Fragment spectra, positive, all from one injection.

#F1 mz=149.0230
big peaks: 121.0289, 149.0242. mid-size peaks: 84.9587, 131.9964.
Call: Ion formula probably C8H5O3+. Elutes at 84 s.
Peaks: m/z 121.0289 C7H5O2+ loss of CO; m/z 149.0242 precursor

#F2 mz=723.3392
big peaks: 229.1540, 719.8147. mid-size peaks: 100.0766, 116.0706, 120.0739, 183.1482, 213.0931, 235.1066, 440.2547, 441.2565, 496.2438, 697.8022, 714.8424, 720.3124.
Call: Low-mass fragments fit 116.0706 C5H10NO2+, 100.0766 C5H10NO+. No formula scored well. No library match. Elutes at 165 s.

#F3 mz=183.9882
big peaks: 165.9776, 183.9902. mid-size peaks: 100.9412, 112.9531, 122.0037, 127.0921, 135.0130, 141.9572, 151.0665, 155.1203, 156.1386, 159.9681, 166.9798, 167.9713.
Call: Mass differences fit H2O to 165.9776. No formula scored well. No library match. Elutes at 177 s.

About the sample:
Organism listed for the study: Homo sapiens
MS platform: maXis
Preparation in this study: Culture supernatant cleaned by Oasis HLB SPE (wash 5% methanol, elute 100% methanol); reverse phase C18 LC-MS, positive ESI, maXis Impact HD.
Extract: SPE, 100% methanol elution
Medium: brain heart infusion broth
Strain: Escherichia coli MS 69-1
Material: culture supernatant
Method: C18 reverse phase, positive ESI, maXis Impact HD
Setting: aerobic
Dataset: HMP cultures full set
Accession: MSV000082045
